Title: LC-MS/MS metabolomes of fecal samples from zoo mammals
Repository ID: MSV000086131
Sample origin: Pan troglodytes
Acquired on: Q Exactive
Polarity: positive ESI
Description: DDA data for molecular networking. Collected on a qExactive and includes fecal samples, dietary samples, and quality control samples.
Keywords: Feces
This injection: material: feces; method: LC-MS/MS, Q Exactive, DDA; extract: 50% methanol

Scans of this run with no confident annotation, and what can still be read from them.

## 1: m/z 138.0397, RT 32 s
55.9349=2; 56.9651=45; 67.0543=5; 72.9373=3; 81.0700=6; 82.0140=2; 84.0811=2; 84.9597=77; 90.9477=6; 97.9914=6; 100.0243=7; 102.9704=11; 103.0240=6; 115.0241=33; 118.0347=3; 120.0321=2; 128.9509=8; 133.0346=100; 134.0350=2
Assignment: Not annotated.

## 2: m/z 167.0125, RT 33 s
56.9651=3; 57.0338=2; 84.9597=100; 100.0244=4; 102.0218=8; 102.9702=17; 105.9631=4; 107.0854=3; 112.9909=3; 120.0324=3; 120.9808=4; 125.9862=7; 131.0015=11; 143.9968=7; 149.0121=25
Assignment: Likely inorganic or metal-containing ion. A better scan would help confirm this. Confidence 0.78.

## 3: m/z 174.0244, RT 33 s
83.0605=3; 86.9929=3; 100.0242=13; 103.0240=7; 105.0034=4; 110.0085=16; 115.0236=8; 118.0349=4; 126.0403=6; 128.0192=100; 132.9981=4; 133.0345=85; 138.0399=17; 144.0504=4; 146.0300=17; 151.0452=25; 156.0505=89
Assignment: Reads as magnesium adduct ion (MgC5H7N2O2Na+). Confidence 0.53.

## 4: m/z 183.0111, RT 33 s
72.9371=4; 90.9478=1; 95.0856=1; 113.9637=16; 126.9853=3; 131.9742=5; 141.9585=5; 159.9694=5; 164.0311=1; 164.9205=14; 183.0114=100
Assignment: Likely inorganic or metal-containing ion. Confidence 0.80.

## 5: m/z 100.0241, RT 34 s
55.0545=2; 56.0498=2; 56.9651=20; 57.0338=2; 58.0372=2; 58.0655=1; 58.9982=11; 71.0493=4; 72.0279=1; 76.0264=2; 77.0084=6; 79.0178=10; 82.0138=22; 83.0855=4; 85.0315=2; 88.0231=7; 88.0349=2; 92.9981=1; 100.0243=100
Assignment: Reads as magnesium adduct ion (MgC2H6NO2+). Confidence 0.65.

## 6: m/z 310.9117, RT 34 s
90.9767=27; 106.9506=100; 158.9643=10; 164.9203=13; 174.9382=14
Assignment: Likely inorganic or metal-containing ion. Confidence 0.80.

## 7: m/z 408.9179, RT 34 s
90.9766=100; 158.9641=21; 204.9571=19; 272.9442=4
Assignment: Likely inorganic or metal-containing ion. Confidence 0.80.

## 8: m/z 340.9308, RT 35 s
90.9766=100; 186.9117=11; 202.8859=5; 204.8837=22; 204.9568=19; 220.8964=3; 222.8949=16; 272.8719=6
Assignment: Likely inorganic or metal-containing ion. Confidence 0.80.

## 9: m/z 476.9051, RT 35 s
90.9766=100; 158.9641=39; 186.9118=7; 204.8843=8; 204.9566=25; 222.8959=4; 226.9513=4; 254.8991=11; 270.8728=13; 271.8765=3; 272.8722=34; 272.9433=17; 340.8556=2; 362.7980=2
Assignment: Likely inorganic or metal-containing ion. Confidence 0.80.

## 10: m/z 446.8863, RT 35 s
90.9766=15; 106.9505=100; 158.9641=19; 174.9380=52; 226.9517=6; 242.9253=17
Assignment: Likely inorganic or metal-containing ion. Confidence 0.80.

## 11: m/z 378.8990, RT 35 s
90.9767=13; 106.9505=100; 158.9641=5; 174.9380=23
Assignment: Likely inorganic or metal-containing ion. Confidence 0.80.

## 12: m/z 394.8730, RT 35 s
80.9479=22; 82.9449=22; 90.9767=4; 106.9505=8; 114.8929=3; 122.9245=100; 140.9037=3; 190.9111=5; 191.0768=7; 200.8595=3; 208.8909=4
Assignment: Likely inorganic or metal-containing ion. Confidence 0.80.

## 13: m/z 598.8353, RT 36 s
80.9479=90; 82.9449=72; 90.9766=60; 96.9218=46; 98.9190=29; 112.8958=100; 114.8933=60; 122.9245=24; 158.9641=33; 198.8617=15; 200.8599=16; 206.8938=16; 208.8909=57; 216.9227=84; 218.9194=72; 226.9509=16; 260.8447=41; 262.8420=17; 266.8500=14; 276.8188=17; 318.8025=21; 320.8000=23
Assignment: Likely inorganic or metal-containing ion. Confidence 0.80.

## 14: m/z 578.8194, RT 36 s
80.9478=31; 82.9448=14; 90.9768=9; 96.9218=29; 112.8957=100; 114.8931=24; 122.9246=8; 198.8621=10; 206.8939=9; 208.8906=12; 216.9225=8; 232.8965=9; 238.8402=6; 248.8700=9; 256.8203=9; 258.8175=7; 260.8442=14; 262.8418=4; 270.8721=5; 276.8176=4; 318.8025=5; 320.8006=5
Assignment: Likely inorganic or metal-containing ion. Confidence 0.80.

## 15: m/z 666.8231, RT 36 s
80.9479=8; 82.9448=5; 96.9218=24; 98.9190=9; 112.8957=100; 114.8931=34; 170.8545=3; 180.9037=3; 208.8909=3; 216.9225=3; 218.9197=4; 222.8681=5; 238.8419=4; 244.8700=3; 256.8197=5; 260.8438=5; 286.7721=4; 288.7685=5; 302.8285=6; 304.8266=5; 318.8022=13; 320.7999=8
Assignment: Likely inorganic or metal-containing ion. Confidence 0.80.

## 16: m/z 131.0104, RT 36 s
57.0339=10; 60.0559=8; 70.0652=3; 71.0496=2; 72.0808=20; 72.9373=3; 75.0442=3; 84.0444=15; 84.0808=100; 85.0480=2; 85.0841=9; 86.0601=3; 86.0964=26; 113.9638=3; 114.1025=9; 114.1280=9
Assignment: No confident match or formula.

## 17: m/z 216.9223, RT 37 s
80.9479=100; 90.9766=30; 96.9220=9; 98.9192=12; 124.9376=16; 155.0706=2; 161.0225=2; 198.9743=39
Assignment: Likely inorganic or metal-containing ion. Confidence 0.80.

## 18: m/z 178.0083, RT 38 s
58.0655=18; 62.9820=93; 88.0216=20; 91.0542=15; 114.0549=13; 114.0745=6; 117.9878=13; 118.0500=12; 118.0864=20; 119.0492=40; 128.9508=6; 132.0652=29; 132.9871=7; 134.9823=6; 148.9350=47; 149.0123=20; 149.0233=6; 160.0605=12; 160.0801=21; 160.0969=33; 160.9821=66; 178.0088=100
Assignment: Likely inorganic or metal-containing ion. A better scan would help confirm this. Confidence 0.78.

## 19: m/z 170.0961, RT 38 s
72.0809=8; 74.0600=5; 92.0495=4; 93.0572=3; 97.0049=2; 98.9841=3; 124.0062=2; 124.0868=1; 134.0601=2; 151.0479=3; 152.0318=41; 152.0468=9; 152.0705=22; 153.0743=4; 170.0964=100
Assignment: Tentative composition C12H12N+. A better scan would help confirm this.

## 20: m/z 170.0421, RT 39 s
72.0809=9; 74.0602=3; 92.0494=8; 93.0576=6; 98.9843=6; 124.0064=3; 152.0319=100 <C5H7NNaO3+ (H2O lost)>; 152.0468=14; 152.0708=17; 170.0423=41 <precursor>
Assignment: [M+Na]+ of C5H9NO4, probably glutamic acid, NC(CCC(=O)O)C(=O)O. Class: Carboxylic acids and derivatives. Confidence 0.88.
Candidates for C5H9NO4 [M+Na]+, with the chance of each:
  0.88 glutamic acid, NC(CCC(=O)O)C(=O)O
  0.12 something else

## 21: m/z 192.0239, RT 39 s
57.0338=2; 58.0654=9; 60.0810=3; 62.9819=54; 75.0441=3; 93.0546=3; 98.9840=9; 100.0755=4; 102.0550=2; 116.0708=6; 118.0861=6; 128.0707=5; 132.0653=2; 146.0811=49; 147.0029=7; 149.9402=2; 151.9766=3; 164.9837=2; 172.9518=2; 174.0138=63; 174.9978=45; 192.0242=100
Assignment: Neutral losses: NH3 to 174.9978, H2O to 174.0138, CH3NO to 147.0029, C5H7NO3 to 62.9819.

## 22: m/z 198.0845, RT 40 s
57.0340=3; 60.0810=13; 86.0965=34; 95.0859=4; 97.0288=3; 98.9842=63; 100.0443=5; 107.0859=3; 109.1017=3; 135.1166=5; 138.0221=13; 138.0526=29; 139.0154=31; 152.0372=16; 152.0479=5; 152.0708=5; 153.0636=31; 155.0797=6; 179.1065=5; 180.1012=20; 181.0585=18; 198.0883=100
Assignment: Neutral losses: NH3 to 181.0585, CH3NO to 153.0636. Fragments with one fitting formula: 60.0810 C3H10N+, 57.0340 C3H5O+.
